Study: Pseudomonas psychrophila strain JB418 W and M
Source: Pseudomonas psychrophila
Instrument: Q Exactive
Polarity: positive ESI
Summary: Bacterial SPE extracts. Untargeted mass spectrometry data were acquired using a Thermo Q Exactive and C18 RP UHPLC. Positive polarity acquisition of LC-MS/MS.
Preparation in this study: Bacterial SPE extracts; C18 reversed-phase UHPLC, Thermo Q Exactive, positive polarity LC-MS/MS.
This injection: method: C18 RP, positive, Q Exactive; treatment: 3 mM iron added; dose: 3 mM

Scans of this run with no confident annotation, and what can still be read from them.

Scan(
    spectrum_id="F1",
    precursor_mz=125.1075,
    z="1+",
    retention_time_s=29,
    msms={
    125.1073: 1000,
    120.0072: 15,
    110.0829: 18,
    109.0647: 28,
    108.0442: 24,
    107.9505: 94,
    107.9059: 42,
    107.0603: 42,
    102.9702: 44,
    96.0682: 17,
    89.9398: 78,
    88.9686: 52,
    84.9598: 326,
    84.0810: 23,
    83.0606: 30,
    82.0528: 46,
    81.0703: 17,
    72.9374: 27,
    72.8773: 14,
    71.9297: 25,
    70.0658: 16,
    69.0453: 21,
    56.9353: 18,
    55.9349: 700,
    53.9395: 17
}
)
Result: Best ion formula, uncertain: C7H13N2+. This spectrum alone may not be enough to confirm it.

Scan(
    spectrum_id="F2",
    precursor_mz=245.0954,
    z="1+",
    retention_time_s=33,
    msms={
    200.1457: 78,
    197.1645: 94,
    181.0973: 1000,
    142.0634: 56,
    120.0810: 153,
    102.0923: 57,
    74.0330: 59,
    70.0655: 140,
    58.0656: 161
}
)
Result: [M+H]+ of C10H16N2O3S; a weak lead is Cyclo(L-Pro-OMet), C[S+]([O-])CCC1NC(=O)C2CCCN2C1=O or something close to it. Likely class: Carboxylic acids and derivatives. Estimated probability 0.52.
Structure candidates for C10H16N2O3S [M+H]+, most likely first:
- 52% Cyclo(L-Pro-OMet), C[S+]([O-])CCC1NC(=O)C2CCCN2C1=O
- 48% not listed
Assigned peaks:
- 181.0973 C9H13N2O2+ (CH4OS lost)
- 120.0810 C8H10N+ (C2H7NO3S lost)
- 102.0923 C5H12NO+ (C5H5NO2S lost)
- 70.0655 C4H8N+ (C6H9NO3S lost)
- 58.0656 C3H8N+ (C7H9NO3S lost)

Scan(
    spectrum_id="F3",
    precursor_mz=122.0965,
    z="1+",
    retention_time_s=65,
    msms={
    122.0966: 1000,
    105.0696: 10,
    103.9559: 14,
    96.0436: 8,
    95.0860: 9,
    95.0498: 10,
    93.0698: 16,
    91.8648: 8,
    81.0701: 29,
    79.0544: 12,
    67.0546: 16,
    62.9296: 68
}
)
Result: The ion is C8H12N+.

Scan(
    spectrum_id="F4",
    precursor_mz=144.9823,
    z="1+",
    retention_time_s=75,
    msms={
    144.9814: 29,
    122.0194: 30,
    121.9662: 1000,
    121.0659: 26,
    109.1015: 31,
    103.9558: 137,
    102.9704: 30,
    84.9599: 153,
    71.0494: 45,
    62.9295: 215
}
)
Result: Reads as iron adduct ion (FeC3H7NO2+). Estimated probability 0.97.

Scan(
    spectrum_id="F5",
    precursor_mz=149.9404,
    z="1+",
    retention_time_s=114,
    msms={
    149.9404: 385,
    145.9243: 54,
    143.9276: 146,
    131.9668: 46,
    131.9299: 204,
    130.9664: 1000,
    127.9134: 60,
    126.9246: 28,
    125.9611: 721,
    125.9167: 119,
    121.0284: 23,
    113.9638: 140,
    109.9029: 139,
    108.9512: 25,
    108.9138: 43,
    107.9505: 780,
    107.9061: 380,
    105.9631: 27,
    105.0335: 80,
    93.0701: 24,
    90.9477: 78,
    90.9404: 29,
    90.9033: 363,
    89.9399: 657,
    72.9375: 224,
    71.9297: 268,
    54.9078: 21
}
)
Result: Likely inorganic or metal-containing ion. Estimated probability 0.65.

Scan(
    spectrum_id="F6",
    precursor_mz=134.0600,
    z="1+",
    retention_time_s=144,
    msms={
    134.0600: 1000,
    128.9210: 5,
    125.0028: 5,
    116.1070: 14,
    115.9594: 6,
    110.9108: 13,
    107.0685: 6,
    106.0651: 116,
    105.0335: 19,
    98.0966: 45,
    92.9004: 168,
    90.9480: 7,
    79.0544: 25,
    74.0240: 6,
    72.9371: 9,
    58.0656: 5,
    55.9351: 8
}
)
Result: Likely formula C8H7NO ([M+H]+, ion C8H8NO+).

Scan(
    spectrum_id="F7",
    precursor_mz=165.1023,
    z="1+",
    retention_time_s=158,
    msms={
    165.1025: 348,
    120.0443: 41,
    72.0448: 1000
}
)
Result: [M+H]+ of C9H12N2O, probably Fenuron, CN(C)C(=O)Nc1ccccc1. Likely class: Benzene and substituted derivatives. Estimated probability 0.86.
Structure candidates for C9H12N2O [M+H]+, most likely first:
- 86% Fenuron, CN(C)C(=O)Nc1ccccc1
- 14% not listed
Assigned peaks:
- 165.1025 C9H13N2O+ precursor
- 120.0443 C7H6NO+ (C2H7N lost)
- 72.0448 C3H6NO+ (C6H7N lost)

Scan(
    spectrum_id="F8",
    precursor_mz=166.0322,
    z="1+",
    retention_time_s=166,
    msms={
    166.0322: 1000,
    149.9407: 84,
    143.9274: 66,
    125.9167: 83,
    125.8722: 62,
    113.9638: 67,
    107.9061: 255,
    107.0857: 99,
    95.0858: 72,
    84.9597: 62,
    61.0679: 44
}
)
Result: Likely inorganic or metal-containing ion. Estimated probability 0.65.
